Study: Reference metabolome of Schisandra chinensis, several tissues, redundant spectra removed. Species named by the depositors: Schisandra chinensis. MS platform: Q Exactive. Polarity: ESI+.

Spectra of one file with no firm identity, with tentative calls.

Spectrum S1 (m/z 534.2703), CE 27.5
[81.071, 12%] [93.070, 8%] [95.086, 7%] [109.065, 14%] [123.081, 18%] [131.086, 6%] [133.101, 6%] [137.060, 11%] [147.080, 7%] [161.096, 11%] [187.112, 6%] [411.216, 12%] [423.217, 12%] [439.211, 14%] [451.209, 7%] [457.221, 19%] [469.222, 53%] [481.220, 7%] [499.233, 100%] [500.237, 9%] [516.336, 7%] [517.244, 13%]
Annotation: Losses from the precursor: NH3 to 517.244. Ranked ion formulas (unconfirmed): C28H40NO9+ 0.68. The first would be C28H36O9 as [M+NH4]+. Under C28H40NO9+: fragments: 517.244 C28H37O9+, 499.233 C28H35O8+, 469.222 C27H33O7+, 439.211 C26H31O6+, 423.217 C26H31O5+, 411.216 C25H31O5+, 187.112 C13H15O+, 161.096 C11H13O+, 147.080 C10H11O+, 137.060 C8H9O2+, 133.101 C10H13+, 131.086 C10H11+, 123.081 C8H11O+, 109.065 C7H9O+, 95.086 C7H11+, 93.070 C7H9+, 81.071 C6H9+.

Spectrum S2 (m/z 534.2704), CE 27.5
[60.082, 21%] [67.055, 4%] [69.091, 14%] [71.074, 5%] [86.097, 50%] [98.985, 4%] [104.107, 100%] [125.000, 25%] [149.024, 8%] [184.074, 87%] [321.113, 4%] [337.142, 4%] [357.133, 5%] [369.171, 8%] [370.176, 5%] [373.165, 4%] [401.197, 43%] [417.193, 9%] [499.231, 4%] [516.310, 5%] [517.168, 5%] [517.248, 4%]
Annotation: Low-mass fragments fit 104.107 C5H14NO+, 86.097 C5H12N+.

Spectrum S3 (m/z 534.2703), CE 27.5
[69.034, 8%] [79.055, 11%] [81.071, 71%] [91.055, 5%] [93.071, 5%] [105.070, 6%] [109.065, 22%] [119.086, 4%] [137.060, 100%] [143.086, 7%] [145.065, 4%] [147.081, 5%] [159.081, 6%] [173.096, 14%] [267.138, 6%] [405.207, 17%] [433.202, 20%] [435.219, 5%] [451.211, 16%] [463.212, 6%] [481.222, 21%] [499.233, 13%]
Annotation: Tentative composition C28H40NO9+.
Assigned peaks: 69.034 = C4H5O+ | 79.055 = C6H7+ | 81.071 = C6H9+ | 91.055 = C7H7+ | 93.071 = C7H9+ | 105.070 = C8H9+ | 109.065 = C7H9O+ | 119.086 = C9H11+ | 137.060 = C8H9O2+ | 143.086 = C11H11+ | 145.065 = C10H9O+ | 147.081 = C10H11O+ | 159.081 = C11H11O+ | 173.096 = C12H13O+ | 267.138 = C18H19O2+ | 405.207 = C26H29O4+ | 433.202 = C27H29O5+ | 451.211 = C27H31O6+ (loss of CH9NO3) | 463.212 = C28H31O6+ (loss of H9NO3) | 481.222 = C28H33O7+ (loss of 2 H2O + NH3) | 499.233 = C28H35O8+ (loss of H2O + NH3)

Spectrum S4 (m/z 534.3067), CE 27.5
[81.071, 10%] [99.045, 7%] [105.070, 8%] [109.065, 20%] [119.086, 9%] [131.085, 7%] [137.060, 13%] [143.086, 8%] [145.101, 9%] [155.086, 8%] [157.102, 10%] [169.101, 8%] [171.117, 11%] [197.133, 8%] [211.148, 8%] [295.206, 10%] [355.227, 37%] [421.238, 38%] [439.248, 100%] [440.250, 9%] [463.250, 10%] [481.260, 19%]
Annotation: Ranked ion formulas (unconfirmed): C29H44NO8+ 0.80. Under C29H44NO8+: fragment formulas: 481.260 C29H37O6+, 463.250 C29H35O5+, 439.248 C27H35O5+, 421.238 C27H33O4+, 355.227 C23H31O3+, 295.206 C21H27O+, 211.148 C16H19+, 197.133 C15H17+, 171.117 C13H15+, 169.101 C13H13+, 157.102 C12H13+, 155.086 C12H11+, 145.101 C11H13+, 143.086 C11H11+, 137.060 C8H9O2+, 131.085 C10H11+, 119.086 C9H11+, 109.065 C7H9O+, 105.070 C8H9+, 99.045 C5H7O2+, 81.071 C6H9+.

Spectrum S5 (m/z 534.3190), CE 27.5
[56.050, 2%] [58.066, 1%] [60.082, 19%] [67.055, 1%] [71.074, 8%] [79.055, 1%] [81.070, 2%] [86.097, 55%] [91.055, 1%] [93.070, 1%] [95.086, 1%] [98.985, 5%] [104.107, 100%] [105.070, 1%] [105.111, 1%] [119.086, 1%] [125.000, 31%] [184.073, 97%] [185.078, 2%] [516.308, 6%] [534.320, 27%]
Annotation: Probably PC 18:2, C26H48NO8P, as [M+H]+.
Assigned peaks: 60.082 = C3H10N+ | 86.097 = C5H12N+ | 98.985 = H4O4P+ | 104.107 = C5H14NO+ | 125.000 = C2H6O4P+ | 184.073 = C5H15NO4P+ | 516.308 = C26H47NO7P+ (loss of H2O) | 534.320 = C26H49NO8P+ precursor

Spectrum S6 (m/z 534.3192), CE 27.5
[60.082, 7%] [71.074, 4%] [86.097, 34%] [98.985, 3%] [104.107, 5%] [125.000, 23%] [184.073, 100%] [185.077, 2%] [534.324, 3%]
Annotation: Probably PC 18:2, C26H48NO8P, as [M+H]+.
Assigned peaks: 60.082 = C3H10N+ | 86.097 = C5H12N+ | 104.107 = C5H14NO+ | 125.000 = C2H6O4P+ | 184.073 = C5H15NO4P+ | 534.324 = C26H49NO8P+ precursor

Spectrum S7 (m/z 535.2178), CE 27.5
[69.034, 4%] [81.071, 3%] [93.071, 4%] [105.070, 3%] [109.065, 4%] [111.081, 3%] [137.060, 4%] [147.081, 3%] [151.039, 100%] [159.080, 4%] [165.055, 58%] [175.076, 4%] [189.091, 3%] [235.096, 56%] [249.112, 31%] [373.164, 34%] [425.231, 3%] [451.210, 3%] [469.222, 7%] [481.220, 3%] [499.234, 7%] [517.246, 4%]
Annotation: Ion C27H35O11+, likely [M+H]+ of C27H34O11; structure open.
Assigned peaks: 109.065 = C7H9O+ | 151.039 = C8H7O3+ | 159.080 = C11H11O+ | 165.055 = C9H9O3+ | 175.076 = C11H11O2+ | 235.096 = C13H15O4+ | 249.112 = C14H17O4+ | 373.164 = C21H25O6+

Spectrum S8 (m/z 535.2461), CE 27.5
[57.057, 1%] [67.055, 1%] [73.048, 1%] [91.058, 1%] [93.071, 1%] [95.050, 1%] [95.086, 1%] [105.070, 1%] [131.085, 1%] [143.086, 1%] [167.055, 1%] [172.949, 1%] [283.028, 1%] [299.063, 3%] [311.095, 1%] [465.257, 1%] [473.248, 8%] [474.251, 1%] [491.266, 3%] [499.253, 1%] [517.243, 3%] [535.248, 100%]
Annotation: Low-mass fragments fit 143.086 C11H11+, 131.085 C10H11+, 105.070 C8H9+, 95.086 C7H11+, 95.050 C6H7O+, 93.071 C7H9+.

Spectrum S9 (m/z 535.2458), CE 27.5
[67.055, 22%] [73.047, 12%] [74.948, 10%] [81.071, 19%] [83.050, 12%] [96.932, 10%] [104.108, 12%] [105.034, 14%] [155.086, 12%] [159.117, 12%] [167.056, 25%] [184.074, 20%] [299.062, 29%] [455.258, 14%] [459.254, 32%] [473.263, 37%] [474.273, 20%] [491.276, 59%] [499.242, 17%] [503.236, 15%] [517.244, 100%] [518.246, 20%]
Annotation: Low-mass fragments fit 159.117 C12H15+, 155.086 C12H11+, 104.108 C5H14NO+.

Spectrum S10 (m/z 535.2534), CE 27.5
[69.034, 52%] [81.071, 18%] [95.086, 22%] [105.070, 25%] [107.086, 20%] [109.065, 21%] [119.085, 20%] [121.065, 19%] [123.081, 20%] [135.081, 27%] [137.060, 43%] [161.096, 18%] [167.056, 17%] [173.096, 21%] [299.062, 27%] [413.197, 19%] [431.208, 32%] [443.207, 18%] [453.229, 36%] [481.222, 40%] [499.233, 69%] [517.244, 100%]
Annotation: Ion C28H39O10+, likely [M+H]+ of C28H38O10; structure open.
Assigned peaks: 69.034 = C4H5O+ | 81.071 = C6H9+ | 95.086 = C7H11+ | 105.070 = C8H9+ | 107.086 = C8H11+ | 109.065 = C7H9O+ | 119.085 = C9H11+ | 121.065 = C8H9O+ | 123.081 = C8H11O+ | 135.081 = C9H11O+ | 137.060 = C8H9O2+ | 161.096 = C11H13O+ | 167.056 = C5H11O6+ | 173.096 = C12H13O+ | 413.197 = C24H29O6+ | 431.208 = C24H31O7+ | 443.207 = C25H31O7+ (loss of C3H8O3) | 453.229 = C27H33O6+ (loss of CH6O4) | 481.222 = C28H33O7+ (loss of 3 H2O) | 499.233 = C28H35O8+ (loss of 2 H2O) | 517.244 = C28H37O9+ (loss of H2O)

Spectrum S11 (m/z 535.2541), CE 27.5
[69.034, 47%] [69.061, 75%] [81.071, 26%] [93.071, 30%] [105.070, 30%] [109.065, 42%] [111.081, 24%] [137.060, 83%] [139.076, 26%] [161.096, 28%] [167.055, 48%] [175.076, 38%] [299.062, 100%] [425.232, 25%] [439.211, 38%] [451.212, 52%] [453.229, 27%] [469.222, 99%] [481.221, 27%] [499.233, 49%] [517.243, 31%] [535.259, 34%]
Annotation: Ion C28H39O10+, likely [M+H]+ of C28H38O10; structure open.
Assigned peaks: 69.034 = C4H5O+ | 81.071 = C6H9+ | 93.071 = C7H9+ | 105.070 = C8H9+ | 109.065 = C7H9O+ | 111.081 = C7H11O+ | 137.060 = C8H9O2+ | 139.076 = C8H11O2+ | 161.096 = C11H13O+ | 167.055 = C5H11O6+ | 175.076 = C11H11O2+ | 425.232 = C26H33O5+ | 439.211 = C26H31O6+ (loss of C2H8O4) | 451.212 = C27H31O6+ (loss of CH8O4) | 453.229 = C27H33O6+ (loss of CH6O4) | 469.222 = C27H33O7+ (loss of CH6O3) | 499.233 = C28H35O8+ (loss of 2 H2O) | 517.243 = C28H37O9+ (loss of H2O) | 535.259 = C28H39O10+ precursor

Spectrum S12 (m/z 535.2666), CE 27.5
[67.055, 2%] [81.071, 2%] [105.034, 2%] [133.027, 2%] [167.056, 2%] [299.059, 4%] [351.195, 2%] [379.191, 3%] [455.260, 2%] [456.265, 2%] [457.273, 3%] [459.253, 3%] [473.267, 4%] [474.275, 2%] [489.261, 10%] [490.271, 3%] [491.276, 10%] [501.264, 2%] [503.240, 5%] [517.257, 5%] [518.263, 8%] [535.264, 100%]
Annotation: Losses from the precursor: H2O to 517.257, CH2O2 to 489.261. Low-mass fragments fit 167.056 C6H7N4O2+.

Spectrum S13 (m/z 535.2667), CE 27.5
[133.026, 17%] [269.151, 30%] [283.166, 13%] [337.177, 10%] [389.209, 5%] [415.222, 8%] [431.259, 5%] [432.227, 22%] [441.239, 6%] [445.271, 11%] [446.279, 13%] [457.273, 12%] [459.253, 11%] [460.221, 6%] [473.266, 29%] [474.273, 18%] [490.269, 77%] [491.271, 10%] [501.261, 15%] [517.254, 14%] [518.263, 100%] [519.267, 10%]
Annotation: Tentative composition C30H40NaO7+.
Assigned peaks: 133.026 = C6H6NaO2+ | 269.151 = C16H22NaO2+ | 337.177 = C20H26NaO3+ | 389.209 = C24H30NaO3+ | 431.259 = C29H35O3+ | 432.227 = C26H33NaO4+• | 445.271 = C28H38NaO3+ (loss of C2H2O4) | 446.279 = C28H39NaO3+• | 457.273 = C29H38NaO3+ (loss of CH2O4) | 473.266 = C29H38NaO4+ (loss of CH2O3) | 490.269 = C29H39NaO5+• | 518.263 = C30H39NaO6+•

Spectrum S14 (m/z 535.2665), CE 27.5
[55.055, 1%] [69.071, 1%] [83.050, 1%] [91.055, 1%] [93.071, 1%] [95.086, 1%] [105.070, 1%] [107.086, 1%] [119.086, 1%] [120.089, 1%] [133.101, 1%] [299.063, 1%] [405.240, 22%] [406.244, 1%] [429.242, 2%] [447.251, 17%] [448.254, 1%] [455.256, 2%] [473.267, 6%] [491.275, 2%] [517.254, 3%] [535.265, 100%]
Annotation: Tentative composition C30H40NaO7+.
Assigned peaks: 83.050 = C5H7O+ | 91.055 = C7H7+ | 93.071 = C7H9+ | 95.086 = C7H11+ | 107.086 = C8H11+ | 119.086 = C9H11+ | 405.240 = C25H34NaO3+ | 429.242 = C27H34NaO3+ | 447.251 = C27H36NaO4+ (loss of C3H4O3) | 455.256 = C29H36NaO3+ (loss of CH4O4) | 473.267 = C29H38NaO4+ (loss of CH2O3) | 535.265 = C30H40NaO7+ precursor

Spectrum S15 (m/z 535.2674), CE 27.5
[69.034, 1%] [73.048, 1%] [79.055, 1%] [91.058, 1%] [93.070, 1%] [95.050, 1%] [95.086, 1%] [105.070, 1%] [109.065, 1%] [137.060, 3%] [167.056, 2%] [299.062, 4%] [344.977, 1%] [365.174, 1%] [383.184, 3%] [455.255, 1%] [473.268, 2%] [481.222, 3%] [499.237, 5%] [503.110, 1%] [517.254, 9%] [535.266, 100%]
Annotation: Low-mass fragments fit 137.060 C8H9O2+, 109.065 C7H9O+, 105.070 C8H9+, 95.086 C7H11+, 95.050 C6H7O+, 93.070 C7H9+.

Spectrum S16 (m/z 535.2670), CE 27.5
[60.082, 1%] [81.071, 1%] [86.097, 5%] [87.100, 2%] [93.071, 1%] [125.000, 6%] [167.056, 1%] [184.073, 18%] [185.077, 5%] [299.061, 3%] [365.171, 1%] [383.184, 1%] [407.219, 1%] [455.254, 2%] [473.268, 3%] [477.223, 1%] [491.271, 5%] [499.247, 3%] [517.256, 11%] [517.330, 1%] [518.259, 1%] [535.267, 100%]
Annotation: Losses from the precursor: 2 H2O to 499.247. Low-mass fragments fit 93.071 C7H9+, 86.097 C5H12N+.

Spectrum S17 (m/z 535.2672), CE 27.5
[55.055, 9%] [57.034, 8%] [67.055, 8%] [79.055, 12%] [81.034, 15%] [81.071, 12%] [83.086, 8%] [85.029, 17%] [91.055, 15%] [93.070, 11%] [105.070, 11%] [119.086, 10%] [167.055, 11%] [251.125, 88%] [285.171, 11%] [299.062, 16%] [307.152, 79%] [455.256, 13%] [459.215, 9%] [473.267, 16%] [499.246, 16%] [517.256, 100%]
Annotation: Tentative composition C30H40NaO7+.
Assigned peaks: 55.055 = C4H7+ | 57.034 = C3H5O+ | 67.055 = C5H7+ | 79.055 = C6H7+ | 81.034 = C5H5O+ | 81.071 = C6H9+ | 83.086 = C6H11+ | 85.029 = C4H5O2+ | 91.055 = C7H7+ | 93.070 = C7H9+ | 105.070 = C8H9+ | 119.086 = C9H11+ | 167.055 = C5H11O6+ | 251.125 = C12H20NaO4+ | 285.171 = C15H25O5+ | 307.152 = C15H24NaO5+ | 455.256 = C29H36NaO3+ (loss of CH4O4) | 459.215 = C27H32NaO5+ (loss of C3H8O2) | 473.267 = C29H38NaO4+ (loss of CH2O3) | 517.256 = C30H38NaO6+ (loss of H2O)

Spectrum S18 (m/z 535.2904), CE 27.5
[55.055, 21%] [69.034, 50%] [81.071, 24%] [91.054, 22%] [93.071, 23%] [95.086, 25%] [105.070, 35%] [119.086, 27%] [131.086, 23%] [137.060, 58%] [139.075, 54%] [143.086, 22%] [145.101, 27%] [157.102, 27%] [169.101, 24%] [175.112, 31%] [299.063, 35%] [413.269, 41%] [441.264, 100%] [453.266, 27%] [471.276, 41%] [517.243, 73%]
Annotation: Tentative composition C29H43O9+.
Assigned peaks: 55.055 = C4H7+ | 69.034 = C4H5O+ | 81.071 = C6H9+ | 91.054 = C7H7+ | 93.071 = C7H9+ | 95.086 = C7H11+ | 105.070 = C8H9+ | 119.086 = C9H11+ | 131.086 = C10H11+ | 137.060 = C8H9O2+ | 139.075 = C8H11O2+ | 143.086 = C11H11+ | 145.101 = C11H13+ | 157.102 = C12H13+ | 169.101 = C13H13+ | 175.112 = C12H15O+ | 413.269 = C26H37O4+ | 441.264 = C27H37O5+ (loss of C2H6O4) | 471.276 = C28H39O6+ (loss of CH2O2 + H2O)

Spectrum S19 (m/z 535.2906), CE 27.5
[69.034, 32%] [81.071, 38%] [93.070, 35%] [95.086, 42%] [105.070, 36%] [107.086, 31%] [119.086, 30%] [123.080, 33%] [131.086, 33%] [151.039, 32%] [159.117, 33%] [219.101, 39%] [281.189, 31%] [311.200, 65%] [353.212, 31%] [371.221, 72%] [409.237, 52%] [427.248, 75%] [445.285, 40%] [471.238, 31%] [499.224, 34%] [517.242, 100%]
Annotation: Tentative composition C29H43O9+.
Assigned peaks: 69.034 = C4H5O+ | 81.071 = C6H9+ | 93.070 = C7H9+ | 95.086 = C7H11+ | 105.070 = C8H9+ | 107.086 = C8H11+ | 119.086 = C9H11+ | 123.080 = C8H11O+ | 131.086 = C10H11+ | 151.039 = C8H7O3+ | 159.117 = C12H15+ | 353.212 = C23H29O3+ | 427.248 = C26H35O5+ | 471.238 = C27H35O7+ (loss of C2H8O2)

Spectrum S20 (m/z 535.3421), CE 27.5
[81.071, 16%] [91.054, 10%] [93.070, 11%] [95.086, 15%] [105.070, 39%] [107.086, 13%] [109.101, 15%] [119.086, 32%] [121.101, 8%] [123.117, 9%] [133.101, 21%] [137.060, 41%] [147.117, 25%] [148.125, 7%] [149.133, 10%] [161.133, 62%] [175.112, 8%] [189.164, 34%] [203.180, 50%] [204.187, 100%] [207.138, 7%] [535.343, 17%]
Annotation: Tentative composition C34H47O5+.
Assigned peaks: 81.071 = C6H9+ | 91.054 = C7H7+ | 93.070 = C7H9+ | 95.086 = C7H11+ | 105.070 = C8H9+ | 107.086 = C8H11+ | 109.101 = C8H13+ | 119.086 = C9H11+ | 121.101 = C9H13+ | 123.117 = C9H15+ | 133.101 = C10H13+ | 137.060 = C8H9O2+ | 147.117 = C11H15+ | 149.133 = C11H17+ | 161.133 = C12H17+ | 175.112 = C12H15O+ | 189.164 = C14H21+ | 203.180 = C15H23+ | 204.187 = C15H24+• | 207.138 = C13H19O2+ | 535.343 = C34H47O5+ precursor

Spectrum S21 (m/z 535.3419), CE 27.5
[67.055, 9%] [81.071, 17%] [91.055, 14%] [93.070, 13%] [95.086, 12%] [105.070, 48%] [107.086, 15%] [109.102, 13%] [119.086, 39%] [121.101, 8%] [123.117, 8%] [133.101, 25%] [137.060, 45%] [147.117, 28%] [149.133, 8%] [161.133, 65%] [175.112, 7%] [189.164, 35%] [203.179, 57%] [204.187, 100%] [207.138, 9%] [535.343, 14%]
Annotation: Tentative composition C34H47O5+.
Assigned peaks: 67.055 = C5H7+ | 81.071 = C6H9+ | 91.055 = C7H7+ | 93.070 = C7H9+ | 95.086 = C7H11+ | 105.070 = C8H9+ | 107.086 = C8H11+ | 109.102 = C8H13+ | 119.086 = C9H11+ | 121.101 = C9H13+ | 123.117 = C9H15+ | 133.101 = C10H13+ | 137.060 = C8H9O2+ | 147.117 = C11H15+ | 149.133 = C11H17+ | 161.133 = C12H17+ | 175.112 = C12H15O+ | 189.164 = C14H21+ | 203.179 = C15H23+ | 204.187 = C15H24+• | 207.138 = C13H19O2+ | 535.343 = C34H47O5+ precursor

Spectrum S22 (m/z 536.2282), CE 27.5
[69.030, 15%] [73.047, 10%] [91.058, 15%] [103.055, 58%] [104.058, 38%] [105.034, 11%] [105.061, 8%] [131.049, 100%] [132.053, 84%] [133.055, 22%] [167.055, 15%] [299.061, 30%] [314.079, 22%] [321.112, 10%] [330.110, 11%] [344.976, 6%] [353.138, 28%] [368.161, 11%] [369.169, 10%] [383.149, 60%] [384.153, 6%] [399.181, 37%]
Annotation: Low-mass fragments fit 103.055 C8H7+.
